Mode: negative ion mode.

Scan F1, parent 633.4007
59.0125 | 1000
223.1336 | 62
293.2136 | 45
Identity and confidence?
Tentative composition C36H57O9-. CE 27.5.

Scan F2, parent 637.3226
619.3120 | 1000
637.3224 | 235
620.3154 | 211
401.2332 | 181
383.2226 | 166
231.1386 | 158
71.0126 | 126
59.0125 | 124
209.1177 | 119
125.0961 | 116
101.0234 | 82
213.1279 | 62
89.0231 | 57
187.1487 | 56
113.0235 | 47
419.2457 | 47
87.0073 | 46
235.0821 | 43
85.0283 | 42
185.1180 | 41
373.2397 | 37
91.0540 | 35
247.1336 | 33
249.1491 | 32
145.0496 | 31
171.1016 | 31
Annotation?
Tentative composition C33H49O12-. CE 27.5.
Peak assignments: 637.3224 precursor; 619.3120 C33H47O11- loss of H2O; 401.2332 C24H33O5-; 383.2226 C24H31O4-; 235.0821 C9H15O7-; 231.1386 C15H19O2-; 213.1279 C15H17O-; 209.1177 C12H17O3-; 187.1487 C14H19-; 185.1180 C10H17O3-; 113.0235 C5H5O3-; 101.0234 C4H5O3-

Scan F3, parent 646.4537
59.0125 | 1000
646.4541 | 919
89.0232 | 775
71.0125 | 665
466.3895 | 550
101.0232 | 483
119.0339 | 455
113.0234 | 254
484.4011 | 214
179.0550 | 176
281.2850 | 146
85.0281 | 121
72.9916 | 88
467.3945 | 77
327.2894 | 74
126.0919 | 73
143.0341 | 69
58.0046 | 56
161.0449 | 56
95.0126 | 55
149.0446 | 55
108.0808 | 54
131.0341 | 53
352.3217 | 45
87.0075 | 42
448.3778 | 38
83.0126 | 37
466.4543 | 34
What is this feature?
Precursor loses C6H10O5 to 484.4011, C6H12O6 to 466.3895. Formula: undetermined. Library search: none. CE 27.5.

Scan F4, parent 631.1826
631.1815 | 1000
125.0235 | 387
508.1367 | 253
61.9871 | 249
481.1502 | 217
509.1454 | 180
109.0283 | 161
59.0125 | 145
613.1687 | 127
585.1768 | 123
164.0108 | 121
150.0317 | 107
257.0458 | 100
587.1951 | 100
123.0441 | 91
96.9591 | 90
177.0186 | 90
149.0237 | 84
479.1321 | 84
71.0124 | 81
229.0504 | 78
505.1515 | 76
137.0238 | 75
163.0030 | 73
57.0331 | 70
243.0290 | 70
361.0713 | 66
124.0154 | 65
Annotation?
Tentative composition C34H31O12-. CE 27.5.
Peak assignments: 631.1815 precursor; 613.1687 C34H29O11- loss of H2O; 585.1768 C33H29O10- loss of CH2O2; 509.1454 C27H25O10-; 508.1367 C27H24O10-•; 505.1515 C28H25O9-; 481.1502 C26H25O9-; 361.0713 C21H13O6-; 257.0458 C14H9O5-; 243.0290 C13H7O5-; 229.0504 C13H9O4-; 177.0186 C9H5O4-; 150.0317 C8H6O3-•; 149.0237 C8H5O3-; 137.0238 C7H5O3-; 125.0235 C6H5O3-; 123.0441 C7H7O2-

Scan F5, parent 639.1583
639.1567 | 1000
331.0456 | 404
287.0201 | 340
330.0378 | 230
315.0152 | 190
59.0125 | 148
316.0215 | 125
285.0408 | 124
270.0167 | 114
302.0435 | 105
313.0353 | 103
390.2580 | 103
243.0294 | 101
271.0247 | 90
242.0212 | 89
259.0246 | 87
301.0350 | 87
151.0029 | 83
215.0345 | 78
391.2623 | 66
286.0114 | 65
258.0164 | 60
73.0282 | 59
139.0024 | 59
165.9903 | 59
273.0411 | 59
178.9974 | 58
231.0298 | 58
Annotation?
[M-H]- of C28H32O17; probably laricitrin 3-O-rutinoside, COc1cc(-c2oc3cc(O)cc(O)c3c(=O)c2OC2OC(COC3OC(C)C(O)C(O)C3O)C(O)C(O)C2O)cc(O)c1O or a near isomer. CE 27.5.
Peak assignments: 639.1567 precursor; 331.0456 C16H11O8-; 330.0378 C16H10O8-•; 316.0215 C15H8O8-•; 313.0353 C16H9O7-; 302.0435 C15H10O7-•; 301.0350 C15H9O7-; 285.0408 C15H9O6-; 273.0411 C14H9O6-; 259.0246 C13H7O6-; 243.0294 C13H7O5-; 231.0298 C12H7O5-; 215.0345 C12H7O4-

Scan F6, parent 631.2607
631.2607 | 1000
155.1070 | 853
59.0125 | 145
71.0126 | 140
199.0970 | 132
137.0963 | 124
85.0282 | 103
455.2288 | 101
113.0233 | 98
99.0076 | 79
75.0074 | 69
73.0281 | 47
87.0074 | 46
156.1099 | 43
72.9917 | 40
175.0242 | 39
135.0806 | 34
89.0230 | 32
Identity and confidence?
Precursor loses C6H8O6 to 455.2288. Ranked ion formulas (unconfirmed): C30H39N4O11-, score 0.18. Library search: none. CE 27.5.

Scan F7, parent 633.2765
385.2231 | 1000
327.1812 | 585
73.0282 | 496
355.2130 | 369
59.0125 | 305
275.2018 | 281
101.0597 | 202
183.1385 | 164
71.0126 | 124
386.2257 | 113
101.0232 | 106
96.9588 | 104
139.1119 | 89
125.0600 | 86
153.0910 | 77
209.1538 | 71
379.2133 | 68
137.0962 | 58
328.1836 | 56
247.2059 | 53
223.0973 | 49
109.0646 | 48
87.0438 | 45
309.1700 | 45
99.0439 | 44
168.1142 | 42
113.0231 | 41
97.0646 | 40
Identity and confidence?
Tentative composition C29H45O15-. CE 27.5.
Peak assignments: 385.2231 C20H33O7-; 379.2133 C21H31O6-; 355.2130 C19H31O6-; 327.1812 C17H27O6-; 309.1700 C17H25O5-; 275.2018 C18H27O2-; 247.2059 C17H27O-; 223.0973 C12H15O4-; 209.1538 C13H21O2-; 183.1385 C11H19O2-; 139.1119 C9H15O-; 137.0962 C9H13O-; 125.0600 C7H9O2-

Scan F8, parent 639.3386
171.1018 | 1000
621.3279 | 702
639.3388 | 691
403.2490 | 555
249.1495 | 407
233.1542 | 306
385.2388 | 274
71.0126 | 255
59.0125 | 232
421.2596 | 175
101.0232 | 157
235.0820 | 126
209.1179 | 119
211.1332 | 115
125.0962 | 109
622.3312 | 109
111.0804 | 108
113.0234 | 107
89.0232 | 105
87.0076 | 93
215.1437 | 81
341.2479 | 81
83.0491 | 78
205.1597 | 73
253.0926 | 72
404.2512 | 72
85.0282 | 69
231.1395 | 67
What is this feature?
Tentative composition C33H51O12-. CE 27.5.
Peak assignments: 639.3388 precursor; 621.3279 C33H49O11- loss of H2O; 421.2596 C24H37O6-; 403.2490 C24H35O5-; 385.2388 C24H33O4-; 341.2479 C23H33O2-; 253.0926 C9H17O8-; 249.1495 C15H21O3-; 235.0820 C9H15O7-; 233.1542 C15H21O2-; 231.1395 C15H19O2-; 215.1437 C15H19O-; 211.1332 C12H19O3-; 209.1179 C12H17O3-; 205.1597 C14H21O-; 171.1018 C9H15O3-; 125.0962 C8H13O-; 113.0234 C5H5O3-

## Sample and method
Source given for the study: Dioscorea bulbifera
Mass spectrometer: Q Exactive
Study: Reference metabolome of Dioscorea bulbifera, several tissues, redundant spectra removed
